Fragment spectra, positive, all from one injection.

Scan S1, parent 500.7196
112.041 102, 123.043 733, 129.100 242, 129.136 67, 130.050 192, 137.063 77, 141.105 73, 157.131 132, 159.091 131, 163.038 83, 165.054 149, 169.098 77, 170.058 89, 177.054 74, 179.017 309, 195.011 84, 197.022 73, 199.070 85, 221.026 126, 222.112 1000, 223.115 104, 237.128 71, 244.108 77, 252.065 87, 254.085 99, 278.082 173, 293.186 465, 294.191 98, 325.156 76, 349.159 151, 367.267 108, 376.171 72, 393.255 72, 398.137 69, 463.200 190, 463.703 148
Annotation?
Low-mass fragments fit 159.091 C10H11N2+, 130.050 C5H8NO3+. Formula: undetermined. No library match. It comes off at 4.7 min.

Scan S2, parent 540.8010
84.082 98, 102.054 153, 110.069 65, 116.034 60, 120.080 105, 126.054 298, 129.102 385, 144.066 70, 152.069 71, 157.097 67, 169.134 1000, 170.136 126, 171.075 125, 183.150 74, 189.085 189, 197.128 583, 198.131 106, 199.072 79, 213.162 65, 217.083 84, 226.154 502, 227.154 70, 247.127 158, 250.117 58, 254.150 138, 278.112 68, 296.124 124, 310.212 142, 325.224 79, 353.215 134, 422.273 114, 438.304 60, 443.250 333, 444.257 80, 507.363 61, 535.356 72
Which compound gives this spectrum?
Low-mass fragments fit 144.066 C6H10NO3+, 120.080 C8H10N+, 116.034 C4H6NO3+, 102.054 C4H8NO2+. Formula: undetermined. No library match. It comes off at 4.7 min.

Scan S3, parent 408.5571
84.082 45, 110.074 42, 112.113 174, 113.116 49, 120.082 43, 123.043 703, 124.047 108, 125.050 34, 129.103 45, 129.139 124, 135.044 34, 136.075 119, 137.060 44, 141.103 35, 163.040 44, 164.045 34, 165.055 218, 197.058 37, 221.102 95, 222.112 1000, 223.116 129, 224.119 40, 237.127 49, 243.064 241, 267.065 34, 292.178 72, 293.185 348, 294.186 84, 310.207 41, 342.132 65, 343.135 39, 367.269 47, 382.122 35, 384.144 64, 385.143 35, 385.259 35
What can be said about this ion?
Low-mass fragments fit 129.139 C7H17N2+, 112.113 C7H14N+. Formula: undetermined. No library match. It comes off at 4.8 min.

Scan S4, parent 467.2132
110.071 645 <C5H8N3+>, 115.086 132 <C5H11N2O+>, 120.080 429 <C8H10N+>, 127.087 192 <C6H11N2O+>, 129.102 156, 136.075 197 <C8H10NO+>, 142.086 272 <C7H12NO2+>, 166.085 469 <C7H10N4O+•>, 167.087 109, 170.079 153 <C6H10N4O2+•>, 171.152 154, 175.119 171 <C6H15N4O2+>, 178.130 108, 187.107 1000 <C8H15N2O3+>, 188.113 105, 189.105 103, 195.083 153, 207.113 244 <C11H15N2O2+>, 213.088 137, 215.101 180 <C9H15N2O4+>, 227.115 203 <C9H15N4O3+>, 253.116 377, 262.150 351, 346.715 473, 347.214 145, 360.711 165, 377.175 233, 389.222 203, 397.199 103, 398.282 137, 410.740 104, 425.211 322, 426.219 130, 446.735 584, 447.236 314, 447.737 136
Which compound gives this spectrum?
Likely formula C21H30N4O8 ([M+H]+, ion C21H31N4O8+). Likely class: Polypeptides. This scan alone may not settle the call. It comes off at 4.7 min.
Possible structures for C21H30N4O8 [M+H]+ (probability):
CC(C)C(NC(=O)C(N)CC(=O)O)C(=O)NC(CO)C(=O)NC(Cc1ccccc1)C(=O)O (in silico) 0.13
none of these 0.87

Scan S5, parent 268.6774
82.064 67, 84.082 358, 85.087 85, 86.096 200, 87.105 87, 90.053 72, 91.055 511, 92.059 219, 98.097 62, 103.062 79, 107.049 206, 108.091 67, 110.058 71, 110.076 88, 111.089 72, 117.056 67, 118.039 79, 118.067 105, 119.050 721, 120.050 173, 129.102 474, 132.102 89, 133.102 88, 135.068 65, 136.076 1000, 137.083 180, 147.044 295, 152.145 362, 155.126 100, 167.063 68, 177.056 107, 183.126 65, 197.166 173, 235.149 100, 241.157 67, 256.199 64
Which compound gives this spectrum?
Formula: undetermined. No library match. It comes off at 4.8 min.

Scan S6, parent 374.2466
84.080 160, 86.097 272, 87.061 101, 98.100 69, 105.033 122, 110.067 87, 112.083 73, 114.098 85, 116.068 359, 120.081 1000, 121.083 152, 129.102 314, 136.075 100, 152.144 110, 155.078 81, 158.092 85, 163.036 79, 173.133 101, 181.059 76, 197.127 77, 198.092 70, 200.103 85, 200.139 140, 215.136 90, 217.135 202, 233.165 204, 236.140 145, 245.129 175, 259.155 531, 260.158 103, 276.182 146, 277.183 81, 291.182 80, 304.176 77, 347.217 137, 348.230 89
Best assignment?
Low-mass fragments fit 173.133 C13H17+, 152.144 C10H18N+, 120.081 C8H10N+, 86.097 C5H12N+, 84.080 C5H10N+. Possible markers: 120.081 (phenylalanine immonium), 86.097 (leucine or isoleucine immonium), 84.080 (lysine or pipecolate immonium). Formula: undetermined. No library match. It comes off at 4.7 min.

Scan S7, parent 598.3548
84.081 189 <C5H10N+>, 86.098 67, 119.053 42, 120.081 48 <C8H10N+>, 129.101 958, 130.048 66, 130.104 82, 136.077 60, 141.099 58, 151.087 77 <C8H11N2O+>, 169.099 77, 169.135 68, 173.094 47, 186.124 1000 <C8H16N3O2+>, 187.128 66, 189.124 47 <C8H17N2O3+>, 196.108 44 <C9H14N3O2+>, 197.131 97, 197.162 49, 201.124 53 <C9H17N2O3+>, 214.189 45, 227.080 49, 229.120 43 <C11H13N6+>, 257.166 43 <C16H21N2O+>, 294.178 45 <C10H24N5O5+>, 374.236 58 <C11H32N7O7+>, 392.231 55, 410.240 116 <C19H32N5O5+>, 411.236 66, 495.328 94 <C24H43N6O5+>, 505.310 116, 523.322 368 <C25H43N6O6+ (C2H5NO2 lost)>, 524.322 106 <C26H44N4O7+•>, 525.326 49, 541.318 50, 598.351 523 <precursor>
Annotation?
Likely formula C27H47N7O8 ([M+H]+, ion C27H48N7O8+). Likely class: Polypeptides. It comes off at 4.8 min.

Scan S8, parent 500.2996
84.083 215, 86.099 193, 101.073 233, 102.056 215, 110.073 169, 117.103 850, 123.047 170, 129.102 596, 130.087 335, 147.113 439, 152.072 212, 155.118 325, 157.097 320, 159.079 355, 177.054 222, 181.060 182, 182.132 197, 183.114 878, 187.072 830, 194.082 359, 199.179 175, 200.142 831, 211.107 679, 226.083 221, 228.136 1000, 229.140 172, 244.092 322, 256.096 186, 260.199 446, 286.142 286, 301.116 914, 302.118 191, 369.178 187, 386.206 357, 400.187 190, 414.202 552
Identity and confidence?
Low-mass fragments fit 157.097 C7H13N2O2+, 155.118 C8H15N2O+, 130.087 C6H12NO2+, 117.103 C5H13N2O+, 102.056 C4H8NO2+. Formula: undetermined. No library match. It comes off at 4.8 min.

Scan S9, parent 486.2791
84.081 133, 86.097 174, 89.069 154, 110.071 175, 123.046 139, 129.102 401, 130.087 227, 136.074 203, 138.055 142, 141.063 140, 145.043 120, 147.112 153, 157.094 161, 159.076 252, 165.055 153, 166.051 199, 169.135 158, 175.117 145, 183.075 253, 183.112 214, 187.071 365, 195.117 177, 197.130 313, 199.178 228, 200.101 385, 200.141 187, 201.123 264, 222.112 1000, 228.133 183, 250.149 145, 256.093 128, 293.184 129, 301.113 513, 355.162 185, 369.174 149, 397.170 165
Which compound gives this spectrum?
Low-mass fragments fit 159.076 C6H11N2O3+, 147.112 C6H15N2O2+, 138.055 C7H8NO2+, 86.097 C5H12N+, 84.081 C5H10N+. Possible markers: 86.097 (leucine or isoleucine immonium). Formula: undetermined. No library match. It comes off at 4.6 min.

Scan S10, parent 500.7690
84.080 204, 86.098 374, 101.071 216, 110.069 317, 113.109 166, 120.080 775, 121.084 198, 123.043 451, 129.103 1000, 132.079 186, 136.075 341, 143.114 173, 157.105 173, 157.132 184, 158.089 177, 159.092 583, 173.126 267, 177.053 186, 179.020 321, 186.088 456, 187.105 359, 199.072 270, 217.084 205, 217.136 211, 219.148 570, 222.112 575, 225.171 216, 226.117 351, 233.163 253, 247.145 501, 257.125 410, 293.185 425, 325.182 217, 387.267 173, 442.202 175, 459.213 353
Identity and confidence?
Low-mass fragments fit 159.092 C10H11N2+, 120.080 C8H10N+, 101.071 C4H9N2O+. Possible markers: 159.092 (tryptophan immonium), 120.080 (phenylalanine immonium). Formula: undetermined. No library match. It comes off at 4.7 min.

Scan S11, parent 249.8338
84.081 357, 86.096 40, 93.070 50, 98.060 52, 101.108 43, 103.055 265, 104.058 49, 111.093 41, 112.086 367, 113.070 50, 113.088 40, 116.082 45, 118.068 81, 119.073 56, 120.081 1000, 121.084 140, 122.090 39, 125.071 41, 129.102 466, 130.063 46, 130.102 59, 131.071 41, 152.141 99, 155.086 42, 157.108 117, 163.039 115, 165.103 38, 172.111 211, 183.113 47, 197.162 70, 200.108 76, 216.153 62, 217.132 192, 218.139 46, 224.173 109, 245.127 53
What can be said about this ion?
Formula: undetermined. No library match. It comes off at 4.7 min.

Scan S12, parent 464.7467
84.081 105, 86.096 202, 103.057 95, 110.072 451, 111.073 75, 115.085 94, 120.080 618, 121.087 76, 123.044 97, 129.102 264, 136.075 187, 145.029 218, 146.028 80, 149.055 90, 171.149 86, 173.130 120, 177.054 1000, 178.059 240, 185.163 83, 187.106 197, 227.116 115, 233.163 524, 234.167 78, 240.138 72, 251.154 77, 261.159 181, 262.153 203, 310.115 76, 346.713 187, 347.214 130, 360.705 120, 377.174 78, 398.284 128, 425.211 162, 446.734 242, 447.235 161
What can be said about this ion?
Precursor loses H2O to 446.734. Low-mass fragments fit 120.080 C8H10N+, 86.096 C5H12N+, 84.081 C5H10N+. Possible markers: 120.080 (phenylalanine immonium), 86.096 (leucine or isoleucine immonium). Formula: undetermined. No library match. It comes off at 4.7 min.

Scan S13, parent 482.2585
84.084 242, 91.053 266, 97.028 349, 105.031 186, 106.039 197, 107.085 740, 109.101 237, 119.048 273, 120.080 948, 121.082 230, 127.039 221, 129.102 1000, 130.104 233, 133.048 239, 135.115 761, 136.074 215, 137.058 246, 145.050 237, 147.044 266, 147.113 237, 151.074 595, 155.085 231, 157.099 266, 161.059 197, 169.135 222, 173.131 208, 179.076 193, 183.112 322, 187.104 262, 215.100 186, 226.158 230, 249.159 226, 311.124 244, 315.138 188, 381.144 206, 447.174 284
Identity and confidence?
Low-mass fragments fit 155.085 C12H11+, 120.080 C8H10N+, 109.101 C8H13+, 107.085 C8H11+, 106.039 C5H4N3+. Possible markers: 120.080 (phenylalanine immonium). Formula: undetermined. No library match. It comes off at 4.8 min.

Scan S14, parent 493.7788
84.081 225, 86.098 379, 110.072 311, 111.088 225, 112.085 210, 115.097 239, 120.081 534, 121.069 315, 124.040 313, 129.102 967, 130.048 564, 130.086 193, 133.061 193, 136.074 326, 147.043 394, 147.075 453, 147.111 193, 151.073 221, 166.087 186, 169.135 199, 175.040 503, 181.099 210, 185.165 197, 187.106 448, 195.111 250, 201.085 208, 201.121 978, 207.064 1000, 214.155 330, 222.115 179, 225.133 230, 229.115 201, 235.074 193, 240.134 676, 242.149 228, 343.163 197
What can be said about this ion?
Low-mass fragments fit 124.040 C6H6NO2+, 120.081 C8H10N+, 115.097 C4H11N4+, 84.081 C5H10N+. Possible markers: 120.081 (phenylalanine immonium), 84.081 (lysine or pipecolate immonium). Formula: undetermined. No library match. It comes off at 4.6 min.

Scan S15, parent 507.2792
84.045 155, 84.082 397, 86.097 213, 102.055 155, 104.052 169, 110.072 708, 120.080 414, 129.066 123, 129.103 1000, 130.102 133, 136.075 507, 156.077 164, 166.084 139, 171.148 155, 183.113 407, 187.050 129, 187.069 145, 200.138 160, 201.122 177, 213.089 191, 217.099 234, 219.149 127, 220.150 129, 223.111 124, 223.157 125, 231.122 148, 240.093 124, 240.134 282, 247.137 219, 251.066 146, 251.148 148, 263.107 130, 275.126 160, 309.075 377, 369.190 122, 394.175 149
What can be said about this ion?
Low-mass fragments fit 120.080 C8H10N+, 102.055 C4H8NO2+, 86.097 C5H12N+. Possible markers: 120.080 (phenylalanine immonium), 86.097 (leucine or isoleucine immonium). Formula: undetermined. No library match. It comes off at 4.7 min.

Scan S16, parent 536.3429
86.098 120, 110.071 184 <C5H8N3+>, 120.082 85, 129.071 50, 129.102 214, 130.050 231 <C5H8NO3+>, 136.077 1000 <C8H10NO+>, 137.080 142, 147.078 743, 148.062 102 <C6H6N5+>, 148.080 62, 159.090 52, 175.119 55 <C6H15N4O2+>, 177.054 65 <C10H9O3+>, 187.143 102 <C9H19N2O2+>, 199.109 57, 199.183 50, 201.109 59, 218.088 58 <C6H12N5O4+>, 226.122 61 <C15H16NO+>, 227.171 54, 242.153 61 <C16H20NO+>, 243.136 100 <C14H17N3O+•>, 249.122 100 <C13H17N2O3+>, 249.161 953, 250.163 190, 251.164 63, 260.162 640, 261.165 138, 268.126 52 <C7H18N5O6+>, 277.117 74 <C14H17N2O4+>, 277.156 549 <C15H21N2O3+>, 278.160 95, 347.159 63 <C18H23N2O5+>, 380.189 55, 529.274 51
Best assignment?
Tentative composition C27H46N5O6+. This scan alone may not settle the call. It comes off at 4.8 min.

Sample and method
Source: Solanum tuberosum
Instrument: maXis Impact
Study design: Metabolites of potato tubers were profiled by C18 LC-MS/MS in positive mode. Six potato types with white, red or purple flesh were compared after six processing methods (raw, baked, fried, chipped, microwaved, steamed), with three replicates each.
Flesh color: White
Strain: Russet Burbank
Method: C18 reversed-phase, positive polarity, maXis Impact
Treatment: Steamed
Material: potato tuber
Project: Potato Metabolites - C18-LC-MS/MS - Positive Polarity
